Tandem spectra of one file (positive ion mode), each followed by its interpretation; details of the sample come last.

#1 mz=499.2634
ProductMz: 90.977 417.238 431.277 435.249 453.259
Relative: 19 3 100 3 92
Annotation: Mass differences fit CH2O2 to 453.259. Formula candidates: C24H39N2O9+ (score 0.55, explains 79%); C22H40N2NaO9+ (score 0.19, explains 81%). If right, neutral C24H38N2O9, [M+H]+. tR 7.2 min.

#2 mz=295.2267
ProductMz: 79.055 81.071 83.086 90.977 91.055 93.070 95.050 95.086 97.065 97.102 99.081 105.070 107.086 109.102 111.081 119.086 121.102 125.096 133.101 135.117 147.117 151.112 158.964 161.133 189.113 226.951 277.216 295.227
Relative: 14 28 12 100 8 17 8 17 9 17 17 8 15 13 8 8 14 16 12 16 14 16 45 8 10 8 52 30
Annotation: C18H31O3+; most likely C18H30O3 as [M+H]+. No structure assigned. Estimated probability 0.81. tR 7.3 min.
Fragment ions: 295.227 C18H31O3+ (precursor); 277.216 C18H29O2+; 161.133 C12H17+; 151.112 C10H15O+; 147.117 C11H15+; 135.117 C10H15+; 133.101 C10H13+; 125.096 C8H13O+; 121.102 C9H13+; 119.086 C9H11+; 111.081 C7H11O+; 109.102 C8H13+; 107.086 C8H11+; 105.070 C8H9+; 99.081 C6H11O+; 97.102 C7H13+; 97.065 C6H9O+; 95.086 C7H11+; 95.050 C6H7O+; 93.070 C7H9+; 91.055 C7H7+; 83.086 C6H11+; 81.071 C6H9+; 79.055 C6H7+

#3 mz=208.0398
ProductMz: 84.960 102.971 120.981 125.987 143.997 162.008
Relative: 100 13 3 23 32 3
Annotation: Probably not a sample metabolite as such: calcium adduct ion, CaC7H10N3O2+. Estimated probability 0.80. tR 7.3 min.

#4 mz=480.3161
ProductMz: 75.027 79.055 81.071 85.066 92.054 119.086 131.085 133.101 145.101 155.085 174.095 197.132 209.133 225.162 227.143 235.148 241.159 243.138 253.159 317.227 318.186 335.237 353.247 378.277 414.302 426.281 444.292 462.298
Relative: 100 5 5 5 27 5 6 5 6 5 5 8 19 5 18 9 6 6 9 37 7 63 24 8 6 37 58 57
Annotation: Tentatively CSCCNC(=O)CCC(C)C1CCC2C3C(=O)CC4CC(O)CCC4(C)C3CC(O)C12C or a related isomer (C27H45NO4S, [M+H]+). Likely class: Steroids and steroid derivatives. Estimated probability 0.52. tR 7.4 min.
Fragment ions: 444.292 C27H42NO2S+; 426.281 C24H42O4S+•; 414.302 C26H40NO3+; 335.237 C24H31O+; 317.227 C24H29+; 253.159 C18H21O+; 243.138 C16H19O2+; 241.159 C17H21O+; 235.148 C18H19+; 227.143 C16H19O+; 209.133 C16H17+; 197.132 C15H17+; 174.095 C8H16NOS+; 155.085 C12H11+; 145.101 C11H13+; 133.101 C10H13+; 131.085 C10H11+; 119.086 C9H11+; 92.054 C3H10NS+; 85.066 C5H9O+; 81.071 C6H9+; 79.055 C6H7+; 75.027 C3H7S+
Ranked candidates for C27H45NO4S [M+H]+: CSCCNC(=O)CCC(C)C1CCC2C3C(=O)CC4CC(O)CCC4(C)C3CC(O)C12C, p=0.32; something else, p=0.68

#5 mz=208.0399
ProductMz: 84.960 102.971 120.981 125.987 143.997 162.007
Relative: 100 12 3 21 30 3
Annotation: Probably not a sample metabolite as such: calcium adduct ion, CaC7H10N3O2+. Estimated probability 0.80. tR 7.4 min.

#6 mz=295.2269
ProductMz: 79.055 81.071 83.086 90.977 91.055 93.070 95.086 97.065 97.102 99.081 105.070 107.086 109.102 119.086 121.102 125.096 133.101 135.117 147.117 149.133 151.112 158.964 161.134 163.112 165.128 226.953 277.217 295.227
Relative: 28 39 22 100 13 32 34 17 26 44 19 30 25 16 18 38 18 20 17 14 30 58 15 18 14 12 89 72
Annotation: Ion formula C18H31O3+; adduct and structure open. Estimated probability 1.00. tR 7.4 min.
Fragment ions: 295.227 C18H31O3+ (precursor); 277.217 C18H29O2+; 165.128 C11H17O+; 163.112 C11H15O+; 161.134 C12H17+; 151.112 C10H15O+; 149.133 C11H17+; 147.117 C11H15+; 135.117 C10H15+; 133.101 C10H13+; 125.096 C8H13O+; 121.102 C9H13+; 119.086 C9H11+; 109.102 C8H13+; 107.086 C8H11+; 105.070 C8H9+; 99.081 C6H11O+; 97.102 C7H13+; 97.065 C6H9O+; 95.086 C7H11+; 93.070 C7H9+; 91.055 C7H7+; 83.086 C6H11+; 81.071 C6H9+; 79.055 C6H7+

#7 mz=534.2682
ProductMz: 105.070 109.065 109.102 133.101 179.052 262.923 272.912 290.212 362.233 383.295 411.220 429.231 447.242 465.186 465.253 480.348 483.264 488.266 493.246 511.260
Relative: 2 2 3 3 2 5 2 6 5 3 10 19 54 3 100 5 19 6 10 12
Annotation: Formula candidates: C28H40NO9+ (score 0.11, explains 72%). tR 7.3 min.

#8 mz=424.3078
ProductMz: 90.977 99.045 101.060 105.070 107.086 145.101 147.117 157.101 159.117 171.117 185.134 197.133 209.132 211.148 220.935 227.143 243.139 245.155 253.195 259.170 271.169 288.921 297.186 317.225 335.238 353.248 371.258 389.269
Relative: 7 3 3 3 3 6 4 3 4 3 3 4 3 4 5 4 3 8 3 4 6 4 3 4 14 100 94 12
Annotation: Tentatively 3-Dehydrocholic acid, CC(CCC(=O)O)C1CCC2C3C(O)CC4CC(=O)CCC4(C)C3CC(O)C12C (C24H38O5, [M+NH4]+). Likely class: Steroids and steroid derivatives. Estimated probability 0.66. tR 7.3 min.
Fragment ions: 389.269 C24H37O4+; 371.258 C24H35O3+; 353.248 C24H33O2+; 335.238 C24H31O+; 227.143 C16H19O+; 197.133 C15H17+; 159.117 C12H15+; 147.117 C11H15+; 145.101 C11H13+
Ranked candidates for C24H38O5 [M+NH4]+: 3-Dehydrocholic acid, CC(CCC(=O)O)C1CCC2C3C(O)CC4CC(=O)CCC4(C)C3CC(O)C12C, p=0.66; something else, p=0.34

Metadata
Sample origin: Mus musculus
Acquired on: Q Exactive
Sample metadata: extract: methanol-water (4:1); method: C18 reverse phase, positive ESI, Q Exactive; material: feces; health: healthy
Study: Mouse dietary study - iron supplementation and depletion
